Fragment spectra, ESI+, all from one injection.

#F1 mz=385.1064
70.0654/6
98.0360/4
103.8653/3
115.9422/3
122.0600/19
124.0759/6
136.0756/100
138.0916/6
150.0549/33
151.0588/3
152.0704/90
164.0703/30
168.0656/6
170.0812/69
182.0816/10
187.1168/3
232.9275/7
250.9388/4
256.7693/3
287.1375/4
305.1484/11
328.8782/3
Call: Ranked ion formulas (unconfirmed): C16H21N2O7S+ (score 0.69, explains 82%). If right, neutral C16H20N2O7S, [M+H]+. If C16H21N2O7S+: main product ions: 305.1484 C16H21N2O4+, 182.0816 C9H12NO3+, 170.0812 C8H12NO3+, 168.0656 C8H10NO3+, 164.0703 C9H10NO2+, 152.0704 C8H10NO2+, 150.0549 C8H8NO2+, 138.0916 C8H12NO+, 136.0756 C8H10NO+, 124.0759 C7H10NO+, 122.0600 C7H8NO+, 70.0654 C4H8N+. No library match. It comes off at 130 s.

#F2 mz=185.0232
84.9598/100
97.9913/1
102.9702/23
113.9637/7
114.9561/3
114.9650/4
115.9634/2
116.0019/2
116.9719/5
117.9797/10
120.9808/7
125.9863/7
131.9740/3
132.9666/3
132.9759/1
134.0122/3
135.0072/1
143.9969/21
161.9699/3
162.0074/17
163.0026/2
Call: Reads as calcium adduct ion (CaC5H9N2O3+). It comes off at 131 s.

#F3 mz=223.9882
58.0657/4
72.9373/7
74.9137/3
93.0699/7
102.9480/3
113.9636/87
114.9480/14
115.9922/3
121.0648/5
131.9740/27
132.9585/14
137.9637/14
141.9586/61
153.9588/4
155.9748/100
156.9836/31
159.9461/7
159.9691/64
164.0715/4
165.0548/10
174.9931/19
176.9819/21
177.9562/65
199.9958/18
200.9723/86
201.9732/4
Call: Likely inorganic or metal-containing ion. It comes off at 133 s.

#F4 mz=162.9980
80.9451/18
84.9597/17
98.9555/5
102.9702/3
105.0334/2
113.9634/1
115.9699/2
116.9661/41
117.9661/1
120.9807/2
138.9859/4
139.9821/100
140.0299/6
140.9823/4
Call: Likely inorganic or metal-containing ion. It comes off at 134 s.

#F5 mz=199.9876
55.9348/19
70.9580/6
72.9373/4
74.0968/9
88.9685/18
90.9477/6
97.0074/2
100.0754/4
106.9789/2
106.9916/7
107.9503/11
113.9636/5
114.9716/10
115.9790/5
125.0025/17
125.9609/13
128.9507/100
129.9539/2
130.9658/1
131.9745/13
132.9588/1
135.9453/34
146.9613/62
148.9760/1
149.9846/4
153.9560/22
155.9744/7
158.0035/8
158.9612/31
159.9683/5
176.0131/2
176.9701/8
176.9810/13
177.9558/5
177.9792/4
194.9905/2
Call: Likely inorganic or metal-containing ion. It comes off at 135 s.

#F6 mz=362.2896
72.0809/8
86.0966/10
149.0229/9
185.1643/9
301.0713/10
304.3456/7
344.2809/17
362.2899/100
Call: Tentative composition C19H40NO5+. It comes off at 135 s.

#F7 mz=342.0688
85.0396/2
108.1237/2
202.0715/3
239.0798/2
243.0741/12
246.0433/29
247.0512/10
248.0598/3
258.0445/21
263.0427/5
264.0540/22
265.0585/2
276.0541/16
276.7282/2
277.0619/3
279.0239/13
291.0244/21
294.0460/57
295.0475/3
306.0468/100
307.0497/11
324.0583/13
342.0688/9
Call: Neutral losses: H2O to 324.0583, 2 H2O to 306.0468. No formula scored well. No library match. It comes off at 136 s.

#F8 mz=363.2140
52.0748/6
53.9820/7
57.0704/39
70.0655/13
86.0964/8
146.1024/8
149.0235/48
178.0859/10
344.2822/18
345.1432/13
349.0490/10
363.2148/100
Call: Tentative composition C16H32N3O4S+. The selected precursor is its M+1 isotope peak. It comes off at 137 s.

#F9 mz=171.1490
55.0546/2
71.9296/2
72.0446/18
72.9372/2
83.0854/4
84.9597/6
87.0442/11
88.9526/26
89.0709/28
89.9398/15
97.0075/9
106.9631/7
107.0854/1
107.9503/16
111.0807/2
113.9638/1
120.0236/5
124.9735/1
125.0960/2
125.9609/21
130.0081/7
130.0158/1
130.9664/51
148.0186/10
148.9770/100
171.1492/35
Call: Tentative composition C9H19N2O+. Much of the strong signal is not assigned to this ion. It comes off at 138 s.

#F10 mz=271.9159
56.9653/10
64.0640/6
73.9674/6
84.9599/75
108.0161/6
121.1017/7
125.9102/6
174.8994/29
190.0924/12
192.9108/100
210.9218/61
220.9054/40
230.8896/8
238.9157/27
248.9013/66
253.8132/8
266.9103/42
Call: Likely inorganic or metal-containing ion. It comes off at 139 s.

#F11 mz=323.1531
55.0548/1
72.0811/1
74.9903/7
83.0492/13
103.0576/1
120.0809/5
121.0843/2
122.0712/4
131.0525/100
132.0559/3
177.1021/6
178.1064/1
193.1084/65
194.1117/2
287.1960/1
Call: Ranked ion formulas (unconfirmed): C15H23N4O2S+ (score 0.68, explains 95%). If right, neutral C15H22N4O2S, [M+H]+. If C15H23N4O2S+: fragment formulas: 193.1084 C9H13N4O+, 177.1021 C10H13N2O+, 131.0525 C6H11OS+, 122.0712 C6H8N3+, 120.0809 C8H10N+, 83.0492 C5H7O+, 74.9903 C2H3OS+. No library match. It comes off at 140 s.

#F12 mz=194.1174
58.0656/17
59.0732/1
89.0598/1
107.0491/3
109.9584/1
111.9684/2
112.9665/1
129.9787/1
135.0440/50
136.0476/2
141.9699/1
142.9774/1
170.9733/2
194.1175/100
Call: Tentatively (4-carboxyphenyl)methyl-trimethylazanium, C[N+](C)(C)Cc1ccc(C(=O)O)cc1 (C11H16NO2, [M]+). It comes off at 140 s.
Structure candidates for C11H16NO2 [M]+, most likely first: (4-carboxyphenyl)methyl-trimethylazanium, C[N+](C)(C)Cc1ccc(C(=O)O)cc1, p=0.58 | (3-carboxyphenyl)methyl-trimethylazanium, C[N+](C)(C)Cc1cccc(C(=O)O)c1, p=0.06 | none of these, p=0.36
Peak assignments: 58.0656: C3H8N+ (C8H8O2 lost) | 107.0491: C7H7O+ (C4H9NO lost) | 135.0440: C8H7O2+ (C3H9N lost) | 194.1175: C11H16NO2+ precursor

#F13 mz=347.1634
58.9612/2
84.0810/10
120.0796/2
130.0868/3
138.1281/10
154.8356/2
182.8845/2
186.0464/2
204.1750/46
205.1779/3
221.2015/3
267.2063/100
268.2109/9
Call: Neutral losses: SO3 to 267.2063. Ranked ion formulas (unconfirmed): C15H27N2O5S+ (score 0.72, explains 73%). If right, neutral C15H26N2O5S, [M+H]+. If C15H27N2O5S+: main product ions: 267.2063 C15H27N2O2+, 204.1750 C14H22N+, 138.1281 C9H16N+, 84.0810 C5H10N+. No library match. It comes off at 141 s.

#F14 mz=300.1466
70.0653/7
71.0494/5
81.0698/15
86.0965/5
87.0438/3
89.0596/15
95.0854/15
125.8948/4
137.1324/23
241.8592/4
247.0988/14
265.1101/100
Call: Tentative composition C11H26NO6S+. It comes off at 141 s.
Peak assignments: 71.0494: C4H7O+ | 81.0698: C6H9+ | 89.0596: C4H9O2+ | 95.0854: C7H11+ | 137.1324: C10H17+ (CH9NO6S lost) | 265.1101: C11H21O5S+ (H2O + NH3 lost)

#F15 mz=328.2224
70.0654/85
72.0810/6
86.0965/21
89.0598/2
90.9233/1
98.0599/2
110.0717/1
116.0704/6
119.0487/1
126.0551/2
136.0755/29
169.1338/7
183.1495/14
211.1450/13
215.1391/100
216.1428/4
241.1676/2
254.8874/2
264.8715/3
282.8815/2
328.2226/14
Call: Tentatively Ile-Pro-Val, CCC(C)C(N)C(=O)N1CCCC1C(=O)NC(C(=O)O)C(C)C or a related isomer (C16H29N3O4, [M+H]+). It comes off at 141 s.
Peak assignments: 70.0654: C4H8N+ | 72.0810: C4H10N+ | 86.0965: C5H12N+ | 116.0704: C5H10NO2+ | 136.0755: C8H10NO+ (C8H20N2O3 lost) | 169.1338: C9H17N2O+ (C7H13NO3 lost) | 183.1495: C10H19N2O+ (C6H11NO3 lost) | 211.1450: C11H19N2O2+ (C5H11NO2 lost) | 215.1391: C10H19N2O3+ (C6H11NO lost) | 328.2226: C16H30N3O4+ precursor

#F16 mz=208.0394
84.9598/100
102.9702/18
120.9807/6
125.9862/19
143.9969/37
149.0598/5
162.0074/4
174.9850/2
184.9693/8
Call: Reads as calcium adduct ion (CaC7H10N3O2+). It comes off at 142 s.

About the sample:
Species: Mus musculus
Mass spectrometer: Q Exactive
Preparation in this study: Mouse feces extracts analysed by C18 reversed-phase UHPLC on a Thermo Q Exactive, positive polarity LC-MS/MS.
Material: feces
Genotype: Fpr1 knockout
Medium: high-fat diet
Title: SEED - Fpr1
Keywords: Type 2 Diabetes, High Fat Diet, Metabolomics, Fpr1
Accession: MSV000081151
